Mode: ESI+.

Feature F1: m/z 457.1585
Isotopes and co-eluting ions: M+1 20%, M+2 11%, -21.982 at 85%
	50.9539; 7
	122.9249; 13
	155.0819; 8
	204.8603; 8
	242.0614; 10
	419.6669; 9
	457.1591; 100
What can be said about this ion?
Best ion formula, uncertain: C21H26N2NaO8+. This ion alone may not settle the call. Eluted at 43.1 min. Collision energy 30.

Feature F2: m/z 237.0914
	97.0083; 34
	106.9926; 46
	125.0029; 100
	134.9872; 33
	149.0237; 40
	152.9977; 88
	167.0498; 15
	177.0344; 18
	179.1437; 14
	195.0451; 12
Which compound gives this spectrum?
No annotation. The spectrum may be mixed. Eluted at 42.2 min. Collision energy 30.

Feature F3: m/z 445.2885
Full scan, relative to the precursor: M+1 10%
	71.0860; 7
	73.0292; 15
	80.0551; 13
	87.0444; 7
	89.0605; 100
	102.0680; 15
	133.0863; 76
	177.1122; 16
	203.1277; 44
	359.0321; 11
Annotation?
Unassigned. Eluted at 42.2 min. Collision energy 30.

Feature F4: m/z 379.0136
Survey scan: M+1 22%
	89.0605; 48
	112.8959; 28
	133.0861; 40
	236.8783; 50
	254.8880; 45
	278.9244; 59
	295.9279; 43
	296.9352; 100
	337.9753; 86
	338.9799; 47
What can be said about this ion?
Reads as inorganic or metal-containing ion. Confidence 0.80. Eluted at 42.2 min. Collision energy 30.

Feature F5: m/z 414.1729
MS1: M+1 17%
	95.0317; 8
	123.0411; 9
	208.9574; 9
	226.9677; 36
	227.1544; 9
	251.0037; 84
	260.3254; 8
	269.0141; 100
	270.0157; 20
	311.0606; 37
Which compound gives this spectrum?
Probably not a sample metabolite as such: iron adduct ion, FeC16H38O6S+. This scan alone may not settle the call. Confidence 0.76. Eluted at 42.4 min. Collision energy 30.

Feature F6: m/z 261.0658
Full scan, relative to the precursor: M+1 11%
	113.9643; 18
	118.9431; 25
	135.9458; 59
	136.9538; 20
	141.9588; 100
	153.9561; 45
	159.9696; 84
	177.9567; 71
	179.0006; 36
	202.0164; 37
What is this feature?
Probably not a sample metabolite as such: iron adduct ion, FeC9H19NO4+. Confidence 0.83. Eluted at 42.9 min. Collision energy 30.

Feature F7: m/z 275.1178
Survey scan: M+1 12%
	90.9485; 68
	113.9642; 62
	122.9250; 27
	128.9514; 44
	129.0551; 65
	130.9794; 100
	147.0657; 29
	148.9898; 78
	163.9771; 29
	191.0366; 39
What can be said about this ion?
Probably not a sample metabolite as such: iron adduct ion, FeC11H25NO3+. Confidence 0.91. Eluted at 43.5 min. Collision energy 30.

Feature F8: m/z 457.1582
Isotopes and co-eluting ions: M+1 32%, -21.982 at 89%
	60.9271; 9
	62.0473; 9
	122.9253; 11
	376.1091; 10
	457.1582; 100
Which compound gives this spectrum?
Ion formula C21H26N2NaO8+; adduct and structure open. This ion alone may not settle the call. Eluted at 42.3 min. Collision energy 30.

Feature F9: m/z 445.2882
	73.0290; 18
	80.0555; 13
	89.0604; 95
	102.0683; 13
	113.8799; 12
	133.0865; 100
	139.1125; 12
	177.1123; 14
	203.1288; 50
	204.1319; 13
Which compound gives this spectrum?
Ranked ion formulas (unconfirmed): C20H42N2NaO7+, score 0.12. The spectrum may be mixed. Eluted at 43.5 min. Collision energy 30.

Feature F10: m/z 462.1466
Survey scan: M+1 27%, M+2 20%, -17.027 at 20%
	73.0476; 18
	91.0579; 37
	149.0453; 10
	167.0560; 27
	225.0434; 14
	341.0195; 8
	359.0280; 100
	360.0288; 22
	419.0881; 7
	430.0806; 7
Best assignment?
Reads as siloxane background ion. Confidence 0.95. Eluted at 42.5 min. Collision energy 30.

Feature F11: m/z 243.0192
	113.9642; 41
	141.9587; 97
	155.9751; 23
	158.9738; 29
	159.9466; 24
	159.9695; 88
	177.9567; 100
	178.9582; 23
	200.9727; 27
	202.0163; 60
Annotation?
Reads as inorganic or metal-containing ion. Confidence 0.80. Eluted at 43.4 min. Collision energy 30.

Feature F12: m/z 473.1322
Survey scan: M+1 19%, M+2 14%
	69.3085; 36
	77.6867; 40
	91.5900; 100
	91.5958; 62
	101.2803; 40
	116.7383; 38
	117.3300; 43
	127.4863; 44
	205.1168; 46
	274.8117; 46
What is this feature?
Best ion formula, uncertain: C21H26KN2O8+. This ion alone may not settle the call. Some main peaks are unassigned, so the spectrum may be mixed. Eluted at 42.2 min. Collision energy 30.

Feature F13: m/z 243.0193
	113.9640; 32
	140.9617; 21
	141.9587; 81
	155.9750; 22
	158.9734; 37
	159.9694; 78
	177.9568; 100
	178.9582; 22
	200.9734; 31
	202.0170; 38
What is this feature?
Reads as inorganic or metal-containing ion. Confidence 0.80. Eluted at 42.3 min. Collision energy 30.

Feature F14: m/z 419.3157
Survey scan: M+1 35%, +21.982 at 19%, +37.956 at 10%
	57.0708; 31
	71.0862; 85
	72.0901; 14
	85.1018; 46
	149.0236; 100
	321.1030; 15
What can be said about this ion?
C26H43O4+; most likely C26H42O4 as [M+H]+. No structure assigned. Class: Benzene and substituted derivatives. Confidence 0.98. Eluted at 42.2 min. Collision energy 30.
Candidates for C26H42O4 [M+H]+, with the chance of each: 0.30 Diisononyl phthalate, CC(C)CCCCCCOC(=O)c1ccccc1C(=O)OCCCCCCC(C)C; 0.05 Bis(3,5,5-trimethylhexyl) phthalate, CC(CCOC(=O)c1ccccc1C(=O)OCCC(C)CC(C)(C)C)CC(C)(C)C; 0.03 bis(2,4-dimethylheptyl) benzene-1,2-dicarboxylate, CCCC(C)CC(C)COC(=O)c1ccccc1C(=O)OCC(C)CC(C)CCC; 0.62 not listed

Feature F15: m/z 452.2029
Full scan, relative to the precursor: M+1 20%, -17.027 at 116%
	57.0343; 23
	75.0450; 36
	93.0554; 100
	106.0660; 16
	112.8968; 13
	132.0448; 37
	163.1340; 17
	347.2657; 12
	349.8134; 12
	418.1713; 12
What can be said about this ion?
C21H30N3O8+; most likely C21H26N2O8 as [M+NH4]+. No structure assigned. Class: Benzene and substituted derivatives. This scan alone may not settle the call. Confidence 0.88. Eluted at 42.9 min. Collision energy 30.
Candidates for C21H26N2O8 [M+NH4]+, with the chance of each: 0.17 O=C(Nc1ccc(Cc2ccc(NC(=O)OCC(O)CO)cc2)cc1)OCC(O)CO (in silico); 0.05 O=C(Nc1ccc(Cc2ccc(NC(=O)OC(CO)CO)cc2)cc1)OC(CO)CO; 0.78 not listed

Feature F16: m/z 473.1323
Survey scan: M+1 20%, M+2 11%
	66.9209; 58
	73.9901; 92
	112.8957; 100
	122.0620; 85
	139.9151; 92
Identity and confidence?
Best ion formula, uncertain: C21H26KN2O8+. This ion alone may not settle the call. Some main peaks are unassigned, so the spectrum may be mixed. Eluted at 42.9 min. Collision energy 30.

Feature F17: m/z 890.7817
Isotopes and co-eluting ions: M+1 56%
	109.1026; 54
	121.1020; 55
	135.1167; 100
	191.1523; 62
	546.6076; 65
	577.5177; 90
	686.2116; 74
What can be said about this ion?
Ion formula C55H104NO7+; adduct and structure open. This scan alone may not settle the call. Eluted at 43.2 min. Collision energy 30.

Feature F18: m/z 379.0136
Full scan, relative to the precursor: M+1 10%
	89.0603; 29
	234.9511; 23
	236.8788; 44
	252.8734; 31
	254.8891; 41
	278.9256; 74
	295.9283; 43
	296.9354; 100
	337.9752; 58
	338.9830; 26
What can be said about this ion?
Reads as inorganic or metal-containing ion. Confidence 0.80. Eluted at 42.8 min. Collision energy 30.

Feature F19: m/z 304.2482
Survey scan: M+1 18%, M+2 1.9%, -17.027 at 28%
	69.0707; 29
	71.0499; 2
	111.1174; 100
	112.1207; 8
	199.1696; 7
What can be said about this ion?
[M+NH4]+ of C16H30O4, probably 2,2,4-Trimethyl-1,3-pentadienol diisobutyrate, CC(C)C(=O)OCC(C)(C)C(OC(=O)C(C)C)C(C)C. Class: Carboxylic acids and derivatives. Confidence 0.87. Eluted at 43.2 min. Collision energy 30.
Candidates for C16H30O4 [M+NH4]+, with the chance of each: 0.87 2,2,4-Trimethyl-1,3-pentadienol diisobutyrate, CC(C)C(=O)OCC(C)(C)C(OC(=O)C(C)C)C(C)C; 0.04 (3-butanoyloxy-2,2,4-trimethylpentyl) butanoate, CCCC(=O)OCC(C)(C)C(OC(=O)CCC)C(C)C; 0.09 not listed

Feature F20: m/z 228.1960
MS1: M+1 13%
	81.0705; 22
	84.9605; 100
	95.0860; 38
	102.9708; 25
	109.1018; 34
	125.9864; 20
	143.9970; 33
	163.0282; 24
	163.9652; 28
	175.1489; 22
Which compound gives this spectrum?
Ion formula C13H26NO2+; adduct and structure open. Eluted at 43.4 min. Collision energy 30.

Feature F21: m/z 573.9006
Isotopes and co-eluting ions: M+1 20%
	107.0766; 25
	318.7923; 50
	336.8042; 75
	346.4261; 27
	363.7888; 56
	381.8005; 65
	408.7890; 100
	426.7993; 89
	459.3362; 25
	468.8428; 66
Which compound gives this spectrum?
Reads as inorganic or metal-containing ion. Confidence 0.80. Eluted at 43.3 min. Collision energy 30.

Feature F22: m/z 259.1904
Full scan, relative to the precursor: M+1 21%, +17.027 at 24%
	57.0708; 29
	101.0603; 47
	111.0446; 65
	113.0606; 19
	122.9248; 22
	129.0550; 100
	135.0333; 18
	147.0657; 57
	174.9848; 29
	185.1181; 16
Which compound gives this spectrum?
Tentatively dibutyladipate, CCCCOC(=O)CCCCC(=O)OCCCC (C14H26O4, [M+H]+). Class: Fatty Acyls. Confidence 0.54. Eluted at 42.5 min. Collision energy 30.
Candidates for C14H26O4 [M+H]+, with the chance of each: 0.54 dibutyladipate, CCCCOC(=O)CCCCC(=O)OCCCC; 0.19 Diisobutyl adipate, CC(C)COC(=O)CCCCC(=O)OCC(C)C; 0.27 not listed

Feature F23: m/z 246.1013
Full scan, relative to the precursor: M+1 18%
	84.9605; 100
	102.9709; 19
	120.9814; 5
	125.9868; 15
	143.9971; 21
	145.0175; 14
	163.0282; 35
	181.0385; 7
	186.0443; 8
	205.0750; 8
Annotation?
Probably not a sample metabolite as such: calcium adduct ion, CaC9H20NO4+. Confidence 0.85. Eluted at 42.9 min. Collision energy 30.

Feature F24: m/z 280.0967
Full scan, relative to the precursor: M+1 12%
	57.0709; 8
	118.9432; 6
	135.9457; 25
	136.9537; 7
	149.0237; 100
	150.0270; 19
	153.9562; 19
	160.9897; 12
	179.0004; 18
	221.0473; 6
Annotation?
Ranked ion formulas (unconfirmed): C17H14NO3+, score 0.38. Eluted at 43.0 min. Collision energy 30.

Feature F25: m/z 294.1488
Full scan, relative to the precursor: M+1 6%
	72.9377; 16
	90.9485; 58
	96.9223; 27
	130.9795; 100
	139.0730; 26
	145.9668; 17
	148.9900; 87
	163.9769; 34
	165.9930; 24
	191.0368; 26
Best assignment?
Probably not a sample metabolite as such: iron adduct ion, FeC12H30O4+. Confidence 0.83. Eluted at 43.1 min. Collision energy 30.

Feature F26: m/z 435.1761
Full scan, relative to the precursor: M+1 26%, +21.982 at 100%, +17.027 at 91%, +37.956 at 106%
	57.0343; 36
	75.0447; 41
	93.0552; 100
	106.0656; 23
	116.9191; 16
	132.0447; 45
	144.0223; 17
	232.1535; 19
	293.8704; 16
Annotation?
Best ion formula, uncertain: C21H27N2O8+. Confidence 0.63. Eluted at 43.4 min. Collision energy 30.
Candidates for C21H26N2O8 [M+H]+, with the chance of each: 0.18 O=C(Nc1ccc(Cc2ccc(NC(=O)OCC(O)CO)cc2)cc1)OCC(O)CO (in silico); 0.82 not listed

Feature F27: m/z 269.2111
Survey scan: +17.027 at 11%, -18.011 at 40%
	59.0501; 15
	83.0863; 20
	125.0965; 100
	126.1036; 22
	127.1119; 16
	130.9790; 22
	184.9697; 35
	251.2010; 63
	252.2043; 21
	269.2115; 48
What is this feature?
Tentatively 2,2,4-Trimethyl-1,3-pentadienol diisobutyrate, CC(C)C(=O)OCC(C)(C)C(OC(=O)C(C)C)C(C)C (C16H30O4, [M+H-H2O]+). This ion alone may not settle the call. Confidence 0.55. Eluted at 43.3 min. Collision energy 30.

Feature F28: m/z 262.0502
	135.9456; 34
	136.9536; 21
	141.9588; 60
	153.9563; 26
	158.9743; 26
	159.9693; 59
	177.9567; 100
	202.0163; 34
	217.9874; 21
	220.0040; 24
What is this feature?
Reads as inorganic or metal-containing ion. Confidence 0.80. Eluted at 43.0 min. Collision energy 30.

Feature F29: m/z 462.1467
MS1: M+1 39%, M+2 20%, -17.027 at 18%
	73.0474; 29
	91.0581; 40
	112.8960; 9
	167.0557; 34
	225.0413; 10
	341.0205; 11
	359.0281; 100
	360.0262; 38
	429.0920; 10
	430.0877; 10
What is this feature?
Reads as siloxane background ion. Confidence 0.95. Eluted at 43.6 min. Collision energy 30.

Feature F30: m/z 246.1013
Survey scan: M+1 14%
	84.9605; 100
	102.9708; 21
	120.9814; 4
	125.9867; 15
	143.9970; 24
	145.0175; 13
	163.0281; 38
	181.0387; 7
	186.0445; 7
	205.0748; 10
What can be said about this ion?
Probably not a sample metabolite as such: calcium adduct ion, CaC9H20NO4+. Confidence 0.85. Eluted at 43.5 min. Collision energy 30.

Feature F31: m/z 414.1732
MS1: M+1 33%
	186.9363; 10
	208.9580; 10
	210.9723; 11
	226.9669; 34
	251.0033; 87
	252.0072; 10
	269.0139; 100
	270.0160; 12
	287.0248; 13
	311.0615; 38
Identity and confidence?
Probably not a sample metabolite as such: iron adduct ion, FeC16H38O6S+. Confidence 0.77. Eluted at 43.4 min. Collision energy 30.

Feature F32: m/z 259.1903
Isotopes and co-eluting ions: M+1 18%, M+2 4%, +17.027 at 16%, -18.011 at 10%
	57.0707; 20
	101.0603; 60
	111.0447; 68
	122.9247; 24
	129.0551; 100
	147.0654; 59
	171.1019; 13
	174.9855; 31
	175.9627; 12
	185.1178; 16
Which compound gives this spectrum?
Tentatively dibutyladipate, CCCCOC(=O)CCCCC(=O)OCCCC (C14H26O4, [M+H]+). Class: Fatty Acyls. Confidence 0.54. Eluted at 43.3 min. Collision energy 30.
Candidates for C14H26O4 [M+H]+, with the chance of each: 0.54 dibutyladipate, CCCCOC(=O)CCCCC(=O)OCCCC; 0.19 Diisobutyl adipate, CC(C)COC(=O)CCCCC(=O)OCC(C)C; 0.27 not listed

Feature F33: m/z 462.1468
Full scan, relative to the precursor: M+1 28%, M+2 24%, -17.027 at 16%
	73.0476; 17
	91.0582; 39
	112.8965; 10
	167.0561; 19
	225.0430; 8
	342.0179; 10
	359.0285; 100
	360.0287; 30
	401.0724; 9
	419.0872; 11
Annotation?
Reads as siloxane background ion. Confidence 0.95. Eluted at 43.0 min. Collision energy 30.

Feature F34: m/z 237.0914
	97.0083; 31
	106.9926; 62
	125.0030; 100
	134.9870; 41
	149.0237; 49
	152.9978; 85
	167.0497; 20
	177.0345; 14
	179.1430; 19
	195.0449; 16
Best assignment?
Unassigned. The spectrum may be mixed. Eluted at 42.9 min. Collision energy 30.

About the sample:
Source given for the study: Reticulitermes speratus
MS platform: Q Exactive
Sample: isolate: SMC_MT552; tissue: Soldier midgut content; organism: Reticulitermes speratus
